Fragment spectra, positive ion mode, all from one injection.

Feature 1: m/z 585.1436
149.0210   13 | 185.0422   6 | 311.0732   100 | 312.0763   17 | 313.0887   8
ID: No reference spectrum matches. Formula candidates: C23H30NaO16+, score 0.26. It comes off at 32 s.

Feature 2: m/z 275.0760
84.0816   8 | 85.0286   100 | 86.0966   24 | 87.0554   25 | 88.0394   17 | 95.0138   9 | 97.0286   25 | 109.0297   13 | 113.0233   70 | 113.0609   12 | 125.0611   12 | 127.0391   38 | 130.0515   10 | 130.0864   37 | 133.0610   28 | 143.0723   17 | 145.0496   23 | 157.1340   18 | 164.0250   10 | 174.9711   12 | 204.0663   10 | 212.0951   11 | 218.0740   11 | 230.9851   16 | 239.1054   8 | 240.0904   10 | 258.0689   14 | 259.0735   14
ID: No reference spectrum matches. No confident formula. Precursor loses C6H10O5 to 113.0233. Small ions: 113.0233 C5H5O3+, 97.0286 C5H5O2+, 88.0394 C3H6NO2+, 87.0554 C3H7N2O+, 85.0286 C4H5O2+, 84.0816 C5H10N+. It comes off at 36 s.

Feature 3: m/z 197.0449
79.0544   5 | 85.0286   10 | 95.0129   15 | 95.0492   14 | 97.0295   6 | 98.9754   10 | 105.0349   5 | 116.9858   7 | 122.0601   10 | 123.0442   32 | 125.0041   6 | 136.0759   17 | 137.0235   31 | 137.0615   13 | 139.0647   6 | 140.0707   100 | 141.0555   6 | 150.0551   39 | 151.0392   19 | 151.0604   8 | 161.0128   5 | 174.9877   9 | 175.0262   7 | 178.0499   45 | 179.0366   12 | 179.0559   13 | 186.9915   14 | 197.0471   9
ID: Best ion formula, uncertain: C9H9O5+. The call may need more than this one scan. Some main peaks are unassigned, so the spectrum may be mixed. It comes off at 36 s.

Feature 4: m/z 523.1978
185.0421   20 = C6H10NaO5+ | 273.0667   5 | 273.0943   100 = C10H18NaO7+ | 274.0980   12 | 335.1025   4
ID: C20H36NaO14+; most likely C10H18O7 as [2M+Na]+. No structure assigned. Another ion of the same compound would help confirm this. It comes off at 40 s.

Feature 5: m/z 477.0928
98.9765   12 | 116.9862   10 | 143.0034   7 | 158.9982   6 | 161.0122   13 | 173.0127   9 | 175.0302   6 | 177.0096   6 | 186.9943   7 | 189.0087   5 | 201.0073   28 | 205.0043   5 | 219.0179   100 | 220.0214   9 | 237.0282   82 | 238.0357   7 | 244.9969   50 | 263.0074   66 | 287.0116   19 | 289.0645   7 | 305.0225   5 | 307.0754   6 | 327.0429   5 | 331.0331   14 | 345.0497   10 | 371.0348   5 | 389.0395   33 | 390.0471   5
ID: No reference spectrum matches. No confident formula. Precursor loses C5H8O4 to 345.0497, C6H10O4 to 331.0331. It comes off at 41 s.

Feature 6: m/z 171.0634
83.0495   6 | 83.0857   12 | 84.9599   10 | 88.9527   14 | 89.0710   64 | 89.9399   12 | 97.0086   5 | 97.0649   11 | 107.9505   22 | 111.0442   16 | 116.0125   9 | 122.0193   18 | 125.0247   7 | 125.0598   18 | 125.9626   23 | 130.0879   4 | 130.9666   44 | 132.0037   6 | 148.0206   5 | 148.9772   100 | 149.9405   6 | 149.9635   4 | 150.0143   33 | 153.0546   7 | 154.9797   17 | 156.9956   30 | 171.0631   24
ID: Best ion formula, uncertain: C6H12NaO4+. The call may need more than this one scan. Some main peaks are unassigned, so the spectrum may be mixed. It comes off at 54 s.

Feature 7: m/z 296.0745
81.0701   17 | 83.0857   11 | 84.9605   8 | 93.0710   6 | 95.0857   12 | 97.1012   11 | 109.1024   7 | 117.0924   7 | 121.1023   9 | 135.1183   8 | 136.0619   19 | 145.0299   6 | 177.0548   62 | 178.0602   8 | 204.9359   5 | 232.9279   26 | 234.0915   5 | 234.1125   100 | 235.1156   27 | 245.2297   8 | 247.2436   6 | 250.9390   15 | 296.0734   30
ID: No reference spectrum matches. No confident formula. Small ions: 95.0857 C7H11+, 83.0857 C6H11+, 81.0701 C6H9+. It comes off at 57 s.

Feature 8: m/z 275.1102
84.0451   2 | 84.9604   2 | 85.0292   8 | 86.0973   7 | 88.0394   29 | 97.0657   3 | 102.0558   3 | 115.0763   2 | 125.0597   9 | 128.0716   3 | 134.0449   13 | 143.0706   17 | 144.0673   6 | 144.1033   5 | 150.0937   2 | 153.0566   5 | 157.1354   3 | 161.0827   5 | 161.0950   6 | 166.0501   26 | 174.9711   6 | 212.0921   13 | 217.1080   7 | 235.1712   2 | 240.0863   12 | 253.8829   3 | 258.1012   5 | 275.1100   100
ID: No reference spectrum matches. No confident formula. Small ions: 115.0763 C6H11O2+, 97.0657 C6H9O+, 88.0394 C3H6NO2+, 85.0292 C4H5O2+, 84.0451 C4H6NO+. It comes off at 59 s.

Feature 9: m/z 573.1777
123.0426   5 = C5H8NaO2+ | 149.0211   30 = C6H6NaO3+ | 185.0421   62 = C6H10NaO5+ | 285.0658   4 | 285.0942   100 = C11H18NaO7+ | 286.1004   4 | 311.0732   60 = C12H16NaO8+ | 312.0778   11 | 313.0359   17 = C16H9O7+
ID: C23H34NaO15+; most likely C23H34O15 as [M+Na]+. No structure assigned. It comes off at 69 s.

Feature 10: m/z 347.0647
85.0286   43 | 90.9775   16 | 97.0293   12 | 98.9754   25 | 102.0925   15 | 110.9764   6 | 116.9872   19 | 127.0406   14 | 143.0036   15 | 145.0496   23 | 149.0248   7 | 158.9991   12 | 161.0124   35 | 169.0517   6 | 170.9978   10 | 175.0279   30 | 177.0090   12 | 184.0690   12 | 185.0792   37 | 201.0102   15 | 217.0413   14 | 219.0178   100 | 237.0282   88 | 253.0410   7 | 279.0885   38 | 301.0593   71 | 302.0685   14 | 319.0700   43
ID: Likely metal adduct ion. It comes off at 71 s.

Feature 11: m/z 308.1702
81.0343   8 = C5H5O+ | 83.0499   5 = C5H7O+ | 84.9605   6 | 85.0286   100 = C4H5O2+ | 91.0399   6 = C3H7O3+ | 97.0284   42 = C5H5O2+ | 99.0447   6 = C5H7O2+ | 100.1120   79 = C6H14N+ | 109.0294   12 = C6H5O2+ | 127.0390   40 = C6H7O3+ | 129.0022   32 = CH5O7+ | 145.0497   46 = C6H9O4+ | 166.0402   7 | 199.0294   6 | 209.9773   4 | 217.0384   56 | 219.0204   6 | 228.0669   12 | 235.0513   12 | 237.0307   4
ID: Best ion formula, uncertain: C13H26NO7+. It comes off at 72 s.

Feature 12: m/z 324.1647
85.0286   15 = C4H5O2+ | 85.0649   87 = C5H9O+ | 86.0691   8 | 127.0402   6 | 127.0754   51 = C7H11O2+ | 129.0927   13 | 145.0512   7 | 145.0860   100 = C7H13O3+ | 146.0910   10 | 149.0762   9
ID: Best ion formula, uncertain: C13H26NO8+. Another ion of the same compound would help confirm this. It comes off at 88 s.

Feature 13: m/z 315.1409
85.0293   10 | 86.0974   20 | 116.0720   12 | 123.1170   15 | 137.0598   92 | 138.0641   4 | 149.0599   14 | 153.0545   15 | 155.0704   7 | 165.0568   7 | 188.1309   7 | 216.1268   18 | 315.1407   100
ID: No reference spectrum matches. No confident formula. Small ions: 123.1170 C9H15+, 85.0293 C4H5O2+. It comes off at 90 s.

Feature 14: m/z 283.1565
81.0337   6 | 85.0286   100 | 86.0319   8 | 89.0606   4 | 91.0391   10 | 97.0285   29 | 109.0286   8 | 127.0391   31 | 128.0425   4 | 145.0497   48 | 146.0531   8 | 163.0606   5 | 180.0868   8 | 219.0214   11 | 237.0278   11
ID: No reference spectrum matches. No confident formula. Small ions: 91.0391 C3H7O3+, 81.0337 C5H5O+. It comes off at 96 s.

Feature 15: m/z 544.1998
188.0317   8 = C8H7NNaO3+ | 248.0532   11 | 280.0501   5 | 280.0790   100 | 281.0824   12
ID: Best ion formula, uncertain: C23H31N5NaO9+. Another ion of the same compound would help confirm this. It comes off at 96 s.

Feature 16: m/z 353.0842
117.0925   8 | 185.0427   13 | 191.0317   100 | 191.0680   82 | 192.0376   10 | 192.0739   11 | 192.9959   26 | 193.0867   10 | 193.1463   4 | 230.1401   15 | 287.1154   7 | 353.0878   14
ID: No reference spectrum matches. Formula candidates: C12H21N2O6S2+, score 0.09. Precursor loses C6H10O5 to 191.0317. It comes off at 97 s.

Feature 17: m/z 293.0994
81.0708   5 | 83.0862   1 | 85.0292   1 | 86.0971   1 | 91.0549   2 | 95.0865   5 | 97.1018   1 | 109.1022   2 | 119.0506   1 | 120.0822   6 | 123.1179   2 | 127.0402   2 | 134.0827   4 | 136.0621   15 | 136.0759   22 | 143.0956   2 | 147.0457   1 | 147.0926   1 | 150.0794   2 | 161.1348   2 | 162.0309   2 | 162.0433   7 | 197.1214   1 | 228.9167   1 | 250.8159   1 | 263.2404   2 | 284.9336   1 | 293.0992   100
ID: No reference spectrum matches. No confident formula. Small ions: 136.0759 C8H10NO+, 109.1022 C8H13+, 97.1018 C7H13+, 91.0549 C7H7+, 86.0971 C5H12N+, 85.0292 C4H5O2+, 83.0862 C6H11+, 81.0708 C6H9+. Commonly read as 136.0759 (tyrosine immonium), though other structures fit. It comes off at 101 s.

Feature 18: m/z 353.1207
137.0597   4 = C8H9O2+ | 163.0391   15 = C9H7O3+ | 191.0680   100 = C9H12NaO3+ | 192.0716   13 | 230.1395   4 | 327.0743   6 | 353.1211   38 = precursor
ID: C15H22NaO8+; most likely C15H22O8 as [M+Na]+. No structure assigned. This scan alone may not settle the call. It comes off at 102 s.

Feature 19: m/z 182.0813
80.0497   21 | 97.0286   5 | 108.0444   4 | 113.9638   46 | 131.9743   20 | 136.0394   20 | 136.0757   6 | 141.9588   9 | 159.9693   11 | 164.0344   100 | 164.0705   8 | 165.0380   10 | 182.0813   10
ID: C9H12NO3+; most likely C9H11NO3 as [M+H]+. No structure assigned. Some main peaks are unassigned, so the spectrum may be mixed. It comes off at 102 s.

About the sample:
Sample origin: Zea mays with Bacillus subtilis
MS platform: Q-Exactive
Preparation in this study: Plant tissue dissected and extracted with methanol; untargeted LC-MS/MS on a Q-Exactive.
Extract: methanol
Material: corn plant tissue
Treatment: Bacillus subtilis inoculation
Data set: Corn-Bacillus Interaction V
Tags: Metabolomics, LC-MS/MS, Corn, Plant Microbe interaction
